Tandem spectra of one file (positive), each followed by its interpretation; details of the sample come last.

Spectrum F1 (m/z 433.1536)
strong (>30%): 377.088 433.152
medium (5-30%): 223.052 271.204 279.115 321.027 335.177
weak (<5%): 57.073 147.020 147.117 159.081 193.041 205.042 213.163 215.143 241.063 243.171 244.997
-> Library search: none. No confident formula. Neutral losses: H3PO4 to 335.177. Small ions: 147.117 C11H15+. RT 2.2 min.

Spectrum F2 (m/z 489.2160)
strong (>30%): 321.029 [C11H15O7P2+ loss of C12H24] 377.091 [C15H23O7P2+ loss of C8H16] 433.151 [C19H31O7P2+ loss of C4H8] 489.217 [precursor]
medium (5-30%): 147.020 [C5H8O3P+]
weak (<5%): 165.030 175.015 241.061
-> Best ion formula, uncertain: C23H39O7P2+. Another ion of the same compound would help confirm this. Estimated probability 0.63. RT 2.2 min.

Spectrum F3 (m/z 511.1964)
strong (>30%): 455.135 [C19H30NaO7P2+ loss of C4H8] 511.196 [precursor]
medium (5-30%): 184.073 [C9H12O4+•]
weak (<5%): 104.108 185.076 390.972 493.350 509.573
-> C23H38NaO7P2+; most likely C23H38O7P2 as [M+Na]+. No structure assigned. Another ion of the same compound would help confirm this. Estimated probability 0.73. RT 2.2 min.

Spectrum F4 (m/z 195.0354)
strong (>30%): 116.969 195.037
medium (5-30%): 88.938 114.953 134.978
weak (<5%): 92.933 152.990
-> Likely inorganic or metal-containing ion. Estimated probability 0.80. RT 2.2 min.

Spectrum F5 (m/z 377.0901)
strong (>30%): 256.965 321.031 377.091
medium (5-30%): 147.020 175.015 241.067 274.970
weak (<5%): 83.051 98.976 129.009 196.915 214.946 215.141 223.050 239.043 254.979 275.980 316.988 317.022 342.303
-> Reads as iron adduct ion (FeC17H23NO5+). Estimated probability 0.82. RT 2.2 min.

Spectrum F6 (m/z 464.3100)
strong (>30%): 464.313 [precursor]
medium (5-30%): 292.298 [C20H38N+ loss of C3H9O6P] 310.313 [C20H40NO+ loss of C3H7O5P] 429.331 446.303 [C23H45NO5P+ loss of H2O]
weak (<5%): 171.136 171.148 173.021 [C3H10O6P+] 223.060 281.059 292.325 343.021 345.214 401.366 429.374 447.128 447.354
-> Likely the lipid LPE O-18:2 (C23H46NO6P, [M+H]+). Estimated probability 0.82. RT 2.2 min.

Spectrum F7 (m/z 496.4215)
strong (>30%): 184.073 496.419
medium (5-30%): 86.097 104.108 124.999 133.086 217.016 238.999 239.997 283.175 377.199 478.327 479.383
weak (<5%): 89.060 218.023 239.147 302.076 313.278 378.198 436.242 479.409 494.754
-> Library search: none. No confident formula. Small ions: 104.108 C5H14NO+, 86.097 C5H12N+. RT 2.3 min.

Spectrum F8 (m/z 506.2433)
strong (>30%): 321.029 [C11H15O7P2+ loss of C12H27N] 377.091 [C15H23O7P2+ loss of C8H19N] 433.154 [C19H31O7P2+ loss of C4H11N] 489.216 [C23H39O7P2+ loss of NH3]
medium (5-30%): 147.021 [C5H8O3P+] 506.243 [precursor]
weak (<5%): 175.016 241.063
-> C23H42NO7P2+; most likely C23H38O7P2 as [M+NH4]+. No structure assigned. Estimated probability 0.81. RT 2.3 min.
Chance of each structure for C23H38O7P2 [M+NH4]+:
  CC(C)(C)c1cc(C(C)(C)C)c(OP2OCC3(CO2)COP(=O)(O)OC3)c(C(C)(C)C)c1 (in silico) 0.18
  none of these 0.82

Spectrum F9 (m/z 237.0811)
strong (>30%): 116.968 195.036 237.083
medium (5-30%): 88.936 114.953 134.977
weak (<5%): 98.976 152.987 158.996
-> Reads as calcium adduct ion (CaC8H21O3S+). Estimated probability 0.93. RT 2.3 min.

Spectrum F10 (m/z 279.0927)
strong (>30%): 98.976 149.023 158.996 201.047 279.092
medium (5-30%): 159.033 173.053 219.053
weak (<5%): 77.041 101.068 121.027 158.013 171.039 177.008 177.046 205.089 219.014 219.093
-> Ion formula C18H16OP+; adduct and structure open. Some main peaks are unassigned, so the spectrum may be mixed. RT 2.3 min.

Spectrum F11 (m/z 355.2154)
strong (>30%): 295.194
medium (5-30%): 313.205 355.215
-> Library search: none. Formula candidates: C17H31N4O2S+ (87% of fragment height). Neutral losses: C2H2O to 313.205, C2H4O2 to 295.194. RT 2.3 min.

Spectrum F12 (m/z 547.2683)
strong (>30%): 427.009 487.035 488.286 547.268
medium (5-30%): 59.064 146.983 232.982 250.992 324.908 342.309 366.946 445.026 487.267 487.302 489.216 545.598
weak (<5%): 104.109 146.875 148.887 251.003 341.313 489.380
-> Best ion formula, uncertain: C25H45N2O7P2+. Another ion of the same compound would help confirm this. RT 2.3 min.

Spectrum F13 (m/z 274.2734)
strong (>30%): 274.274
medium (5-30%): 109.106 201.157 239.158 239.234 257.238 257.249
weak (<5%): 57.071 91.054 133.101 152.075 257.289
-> Best ion formula, uncertain: C16H36NO2+. RT 2.4 min.

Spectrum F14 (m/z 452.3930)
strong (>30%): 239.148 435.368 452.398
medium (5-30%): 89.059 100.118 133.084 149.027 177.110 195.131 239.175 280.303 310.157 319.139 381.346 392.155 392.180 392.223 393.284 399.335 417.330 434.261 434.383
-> Tentatively CCCCCCCCCCCCCCOCCOCCOCCOCCOCCO or a related isomer (C24H50O6, [M+NH4]+). RT 2.4 min.

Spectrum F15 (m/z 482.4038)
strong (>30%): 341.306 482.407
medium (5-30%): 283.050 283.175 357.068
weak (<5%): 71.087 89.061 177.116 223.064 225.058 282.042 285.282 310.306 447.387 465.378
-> Best ion formula, uncertain: C25H56NO7+. This scan alone may not settle the call. RT 2.4 min.

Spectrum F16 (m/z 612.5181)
strong (>30%): 559.470 [C36H63O4+ loss of 2 H2O + NH3] 577.479 595.493 [C36H67O6+ loss of NH3]
medium (5-30%): 279.233 [C18H31O2+] 375.364 [C26H47O+] 391.357 [C26H47O2+] 405.377 435.344 525.378 541.469 612.514 [precursor]
weak (<5%): 169.123 185.116 277.217 297.243 315.246 357.345 403.371 421.376 449.264 463.375 523.451
-> C36H70NO6+; most likely C36H66O6 as [M+NH4]+. No structure assigned. Estimated probability 0.86. RT 2.4 min.

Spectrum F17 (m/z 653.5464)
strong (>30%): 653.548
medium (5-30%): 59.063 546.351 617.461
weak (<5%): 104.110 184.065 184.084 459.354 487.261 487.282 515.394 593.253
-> Ion formula C38H73N2O6+; adduct and structure open. Another ion of the same compound would help confirm this. RT 2.4 min.

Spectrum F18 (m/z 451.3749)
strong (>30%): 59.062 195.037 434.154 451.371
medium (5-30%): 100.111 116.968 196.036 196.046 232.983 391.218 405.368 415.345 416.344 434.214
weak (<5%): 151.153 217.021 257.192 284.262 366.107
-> Best ion formula, uncertain: C28H51O4+. This scan alone may not settle the call. Some main peaks are unassigned, so the spectrum may be mixed. RT 2.6 min.

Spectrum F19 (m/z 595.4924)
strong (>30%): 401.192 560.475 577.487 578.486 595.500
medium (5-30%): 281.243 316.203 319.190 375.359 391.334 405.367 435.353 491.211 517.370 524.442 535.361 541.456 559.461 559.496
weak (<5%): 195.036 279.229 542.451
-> Best ion formula, uncertain: C36H67O6+. This scan alone may not settle the call. RT 2.7 min.

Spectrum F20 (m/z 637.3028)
strong (>30%): 581.242 [C29H43O8P2+ loss of C4H8] 637.304 [precursor]
medium (5-30%): 337.024 [C11H15O8P2+] 393.086 [C15H23O8P2+] 525.180 [C25H35O8P2+ loss of C8H16]
weak (<5%): 469.115 [C21H27O8P2+ loss of C12H24]
-> Best ion formula, uncertain: C33H51O8P2+. Another ion of the same compound would help confirm this. Estimated probability 0.76. RT 2.7 min.

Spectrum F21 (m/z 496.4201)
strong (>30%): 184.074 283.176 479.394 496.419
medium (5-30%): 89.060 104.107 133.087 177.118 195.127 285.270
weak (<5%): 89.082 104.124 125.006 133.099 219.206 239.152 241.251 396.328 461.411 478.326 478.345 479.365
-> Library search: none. No confident formula. Neutral losses: NH3 to 479.394. Small ions: 133.087 C6H13O3+, 104.107 C5H14NO+, 89.060 C4H9O2+. RT 2.7 min.

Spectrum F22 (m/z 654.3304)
strong (>30%): 581.243 [C29H43O8P2+ loss of C4H11N] 637.305 [C33H51O8P2+ loss of NH3]
medium (5-30%): 525.181 [C25H35O8P2+ loss of C8H19N] 654.330 [precursor]
weak (<5%): 337.025 393.087
-> Tentatively CC(C)(C)c1ccc(OP2(=O)OCC3(CO2)COP(=O)(Oc2ccc(C(C)(C)C)cc2C(C)(C)C)OC3)c(C(C)(C)C)c1 (C33H50O8P2, [M+NH4]+). Estimated probability 0.63. RT 2.8 min.
Chance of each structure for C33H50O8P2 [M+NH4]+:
  CC(C)(C)c1ccc(OP2(=O)OCC3(CO2)COP(=O)(Oc2ccc(C(C)(C)C)cc2C(C)(C)C)OC3)c(C(C)(C)C)c1 0.63
  none of these 0.37

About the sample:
Source: Homo sapiens
Method: positive mode QTOF
Clinical group: bipolar disorder (type I)
Material: fasted plasma
Data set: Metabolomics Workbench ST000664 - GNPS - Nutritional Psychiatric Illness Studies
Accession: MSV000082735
